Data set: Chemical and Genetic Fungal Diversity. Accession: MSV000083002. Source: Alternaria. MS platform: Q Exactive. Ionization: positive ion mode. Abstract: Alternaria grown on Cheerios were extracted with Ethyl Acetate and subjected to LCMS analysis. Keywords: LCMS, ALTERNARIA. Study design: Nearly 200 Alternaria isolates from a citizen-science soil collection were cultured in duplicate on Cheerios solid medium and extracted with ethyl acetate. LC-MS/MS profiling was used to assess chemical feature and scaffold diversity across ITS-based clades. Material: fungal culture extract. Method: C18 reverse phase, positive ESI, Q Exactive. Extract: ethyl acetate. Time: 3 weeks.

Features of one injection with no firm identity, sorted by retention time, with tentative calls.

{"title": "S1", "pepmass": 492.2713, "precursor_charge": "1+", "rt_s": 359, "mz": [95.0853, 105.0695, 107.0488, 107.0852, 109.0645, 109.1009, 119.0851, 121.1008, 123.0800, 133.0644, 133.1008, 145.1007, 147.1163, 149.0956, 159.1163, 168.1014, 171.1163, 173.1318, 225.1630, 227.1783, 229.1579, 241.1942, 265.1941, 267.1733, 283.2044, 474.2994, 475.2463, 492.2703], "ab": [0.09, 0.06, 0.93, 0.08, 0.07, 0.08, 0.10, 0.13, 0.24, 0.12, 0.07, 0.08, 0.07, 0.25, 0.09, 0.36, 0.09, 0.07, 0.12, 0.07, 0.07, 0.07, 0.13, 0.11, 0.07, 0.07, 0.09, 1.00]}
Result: Likely formula C30H37NO5 ([M+H]+, ion C30H38NO5+). This scan alone may not settle the call. (p = 0.71).
Annotated peaks: 95.0853 C7H11+ | 105.0695 C8H9+ | 107.0488 C7H7O+ | 107.0852 C8H11+ | 109.0645 C7H9O+ | 109.1009 C8H13+ | 119.0851 C9H11+ | 123.0800 C8H11O+ | 133.0644 C9H9O+ | 145.1007 C11H13+ | 149.0956 C10H13O+ | 159.1163 C12H15+ | 168.1014 C9H14NO2+ | 171.1163 C13H15+ | 173.1318 C13H17+ | 225.1630 C17H21+ | 227.1783 C17H23+ | 229.1579 C16H21O+ | 241.1942 C18H25+ | 265.1941 C20H25+ | 267.1733 C19H23O+ | 283.2044 C20H27O+ | 475.2463 C30H35O5+ (NH3 lost) | 492.2703 C30H38NO5+ precursor

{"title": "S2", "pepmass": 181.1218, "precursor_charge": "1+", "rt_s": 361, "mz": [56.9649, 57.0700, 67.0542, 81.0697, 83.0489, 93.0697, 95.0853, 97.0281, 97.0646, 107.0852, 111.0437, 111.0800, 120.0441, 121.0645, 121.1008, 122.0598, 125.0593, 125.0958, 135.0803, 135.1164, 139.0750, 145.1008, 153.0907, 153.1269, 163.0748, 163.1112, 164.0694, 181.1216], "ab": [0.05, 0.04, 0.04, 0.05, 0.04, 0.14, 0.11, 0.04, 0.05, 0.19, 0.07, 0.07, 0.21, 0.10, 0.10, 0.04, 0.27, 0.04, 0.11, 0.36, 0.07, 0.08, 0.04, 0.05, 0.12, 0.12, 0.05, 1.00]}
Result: Likely formula C11H16O2 ([M+H]+, ion C11H17O2+). (p = 0.90).
Annotated peaks: 57.0700 C4H9+ | 67.0542 C5H7+ | 81.0697 C6H9+ | 83.0489 C5H7O+ (C6H10O lost) | 93.0697 C7H9+ (C4H8O2 lost) | 95.0853 C7H11+ (C4H6O2 lost) | 97.0281 C5H5O2+ (C6H12 lost) | 97.0646 C6H9O+ (C5H8O lost) | 107.0852 C8H11+ (C3H6O2 lost) | 111.0437 C6H7O2+ (C5H10 lost) | 111.0800 C7H11O+ (C4H6O lost) | 121.0645 C8H9O+ (C3H8O lost) | 125.0593 C7H9O2+ (C4H8 lost) | 125.0958 C8H13O+ (C3H4O lost) | 135.0803 C9H11O+ (C2H6O lost) | 135.1164 C10H15+ (CH2O2 lost) | 139.0750 C8H11O2+ (C3H6 lost) | 145.1008 C11H13+ (2 H2O lost) | 153.0907 C9H13O2+ (C2H4 lost) | 153.1269 C10H17O+ (CO lost) | 163.1112 C11H15O+ (H2O lost) | 181.1216 C11H17O2+ precursor

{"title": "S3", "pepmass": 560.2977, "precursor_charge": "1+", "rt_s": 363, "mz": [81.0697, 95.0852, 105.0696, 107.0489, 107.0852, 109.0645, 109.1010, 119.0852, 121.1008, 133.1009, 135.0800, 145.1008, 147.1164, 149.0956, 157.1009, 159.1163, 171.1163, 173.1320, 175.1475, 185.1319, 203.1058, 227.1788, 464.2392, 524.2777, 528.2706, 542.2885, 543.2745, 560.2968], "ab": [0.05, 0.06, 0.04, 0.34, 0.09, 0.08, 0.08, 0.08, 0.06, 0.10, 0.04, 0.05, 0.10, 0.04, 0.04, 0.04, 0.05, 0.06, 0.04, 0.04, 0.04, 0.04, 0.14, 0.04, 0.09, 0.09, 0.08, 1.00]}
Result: Tentative composition C34H42NO6+. (p = 0.61).
Annotated peaks: 81.0697 C6H9+ | 95.0852 C7H11+ | 105.0696 C8H9+ | 107.0489 C7H7O+ | 107.0852 C8H11+ | 109.0645 C7H9O+ | 109.1010 C8H13+ | 119.0852 C9H11+ | 135.0800 C9H11O+ | 145.1008 C11H13+ | 149.0956 C10H13O+ | 157.1009 C12H13+ | 159.1163 C12H15+ | 171.1163 C13H15+ | 173.1320 C13H17+ | 175.1475 C13H19+ | 185.1319 C14H17+ | 203.1058 C13H15O2+ | 227.1788 C17H23+ | 524.2777 C34H38NO4+ (2 H2O lost) | 542.2885 C34H40NO5+ (H2O lost) | 543.2745 C34H39O6+ (NH3 lost) | 560.2968 C34H42NO6+ precursor

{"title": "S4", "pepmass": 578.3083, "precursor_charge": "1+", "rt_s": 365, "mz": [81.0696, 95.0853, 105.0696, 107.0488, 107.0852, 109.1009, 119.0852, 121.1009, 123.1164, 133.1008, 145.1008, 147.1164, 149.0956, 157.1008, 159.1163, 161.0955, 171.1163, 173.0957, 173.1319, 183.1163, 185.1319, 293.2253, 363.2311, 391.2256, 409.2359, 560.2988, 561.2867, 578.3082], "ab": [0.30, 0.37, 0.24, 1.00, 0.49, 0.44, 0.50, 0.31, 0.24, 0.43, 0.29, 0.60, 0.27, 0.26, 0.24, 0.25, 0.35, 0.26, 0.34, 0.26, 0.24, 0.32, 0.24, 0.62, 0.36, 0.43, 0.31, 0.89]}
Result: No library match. Formula candidates: C34H44NO7+ (score 0.77, explains 96%). Under C34H44NO7+: assigned ions: 560.2988 C34H42NO6+, 409.2359 C26H33O4+, 391.2256 C26H31O3+, 363.2311 C25H31O2+, 293.2253 C22H29+, 185.1319 C14H17+, 183.1163 C14H15+, 173.1319 C13H17+, 173.0957 C12H13O+, 171.1163 C13H15+, 161.0955 C11H13O+, 159.1163 C12H15+, 157.1008 C12H13+, 149.0956 C10H13O+, 145.1008 C11H13+, 123.1164 C9H15+, 119.0852 C9H11+, 109.1009 C8H13+, 107.0852 C8H11+, 107.0488 C7H7O+, 105.0696 C8H9+, 95.0853 C7H11+, 81.0696 C6H9+. Precursor loses H2O to 560.2988.

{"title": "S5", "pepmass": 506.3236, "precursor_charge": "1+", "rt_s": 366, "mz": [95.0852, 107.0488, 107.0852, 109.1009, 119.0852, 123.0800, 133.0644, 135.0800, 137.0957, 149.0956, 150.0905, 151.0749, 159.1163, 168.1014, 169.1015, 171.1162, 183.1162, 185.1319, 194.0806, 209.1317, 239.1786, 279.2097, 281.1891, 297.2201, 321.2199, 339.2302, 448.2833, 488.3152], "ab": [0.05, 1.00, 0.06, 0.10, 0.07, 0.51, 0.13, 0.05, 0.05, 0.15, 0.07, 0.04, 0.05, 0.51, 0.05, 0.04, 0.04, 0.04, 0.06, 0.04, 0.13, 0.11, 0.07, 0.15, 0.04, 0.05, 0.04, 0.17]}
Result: Tentative composition C25H49NO7P+. This scan alone may not settle the call. (p = 0.59).
Annotated peaks: 95.0852 C7H11+ | 107.0488 C7H7O+ | 107.0852 C8H11+ | 109.1009 C8H13+ | 119.0852 C9H11+ | 123.0800 C8H11O+ | 133.0644 C9H9O+ | 135.0800 C9H11O+ | 137.0957 C9H13O+ | 149.0956 C10H13O+ | 150.0905 C9H12NO+ | 151.0749 C9H11O2+ | 159.1163 C12H15+ | 168.1014 C9H14NO2+ | 169.1015 C13H13+ | 171.1162 C13H15+ | 183.1162 C14H15+ | 185.1319 C14H17+ | 194.0806 C10H12NO3+ | 209.1317 C16H17+ | 239.1786 C18H23+ | 339.2302 C23H31O2+
Candidates for C25H48NO7P [M+H]+, with the chance of each: CCCCCC=CCC=CCCCCCCCC(=O)OC(CO)COP(=O)(O)OCCN(C)C 0.13 | CCCCCC=CCC=CCCCCCCCC(=O)OCC(O)COP(=O)(O)OCCN(C)C (in silico) 0.04 | not listed 0.83

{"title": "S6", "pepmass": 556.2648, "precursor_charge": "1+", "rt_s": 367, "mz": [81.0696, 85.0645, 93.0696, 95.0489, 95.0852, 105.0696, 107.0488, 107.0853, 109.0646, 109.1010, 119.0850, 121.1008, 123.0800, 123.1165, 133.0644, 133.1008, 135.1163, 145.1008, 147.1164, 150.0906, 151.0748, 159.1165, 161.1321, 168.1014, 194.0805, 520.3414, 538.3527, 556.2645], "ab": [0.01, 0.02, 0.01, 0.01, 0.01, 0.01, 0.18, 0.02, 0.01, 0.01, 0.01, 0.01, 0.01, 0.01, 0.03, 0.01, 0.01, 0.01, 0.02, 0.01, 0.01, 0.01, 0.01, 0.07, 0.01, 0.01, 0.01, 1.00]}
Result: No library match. Formula candidates: C27H43NO9P+ (score 0.76, explains 93%). If right, neutral C27H42NO9P, [M+H]+. Under C27H43NO9P+: fragment formulas: 194.0805 C10H12NO3+, 168.1014 C9H14NO2+, 161.1321 C12H17+, 159.1165 C12H15+, 151.0748 C9H11O2+, 150.0906 C9H12NO+, 145.1008 C11H13+, 135.1163 C10H15+, 133.0644 C9H9O+, 123.1165 C9H15+, 123.0800 C8H11O+, 119.0850 C9H11+, 109.1010 C8H13+, 109.0646 C7H9O+, 107.0853 C8H11+, 107.0488 C7H7O+, 105.0696 C8H9+, 95.0852 C7H11+, 95.0489 C6H7O+, 93.0696 C7H9+, 85.0645 C5H9O+, 81.0696 C6H9+.

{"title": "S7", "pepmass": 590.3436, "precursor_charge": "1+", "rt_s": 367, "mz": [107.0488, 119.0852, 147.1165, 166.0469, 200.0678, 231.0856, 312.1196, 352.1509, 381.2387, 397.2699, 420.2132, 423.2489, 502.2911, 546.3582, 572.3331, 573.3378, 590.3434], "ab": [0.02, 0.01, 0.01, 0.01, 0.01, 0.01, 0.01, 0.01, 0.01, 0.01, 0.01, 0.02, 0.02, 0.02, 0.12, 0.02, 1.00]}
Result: Likely formula C34H49NO6 ([M+Na]+, ion C34H49NNaO6+). (p = 0.86).
Annotated peaks: 107.0488 C7H7O+ | 119.0852 C9H11+ | 166.0469 C6H9NNaO3+ | 200.0678 C10H11NNaO2+ | 231.0856 C10H15O6+ | 312.1196 C16H19NNaO4+ | 352.1509 C19H23NNaO4+ | 381.2387 C23H34NaO3+ | 397.2699 C24H38NaO3+ | 420.2132 C24H31NNaO4+ | 423.2489 C25H36NaO4+ | 502.2911 C30H41NNaO4+ (C4H8O2 lost) | 572.3331 C34H47NNaO5+ (H2O lost) | 590.3434 C34H49NNaO6+ precursor

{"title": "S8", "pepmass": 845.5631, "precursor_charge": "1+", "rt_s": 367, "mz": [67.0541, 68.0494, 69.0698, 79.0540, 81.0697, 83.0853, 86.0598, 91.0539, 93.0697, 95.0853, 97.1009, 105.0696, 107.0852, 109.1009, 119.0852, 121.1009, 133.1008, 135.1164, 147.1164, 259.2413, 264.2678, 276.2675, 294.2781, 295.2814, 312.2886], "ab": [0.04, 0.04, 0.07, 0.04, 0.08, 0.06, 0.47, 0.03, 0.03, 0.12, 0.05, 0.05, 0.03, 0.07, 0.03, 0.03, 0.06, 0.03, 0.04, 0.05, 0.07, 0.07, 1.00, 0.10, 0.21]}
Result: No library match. Formula: undetermined. By mass alone: 109.1009 C8H13+, 95.0853 C7H11+, 86.0598 C4H8NO+, 83.0853 C6H11+, 81.0697 C6H9+, 69.0698 C5H9+.
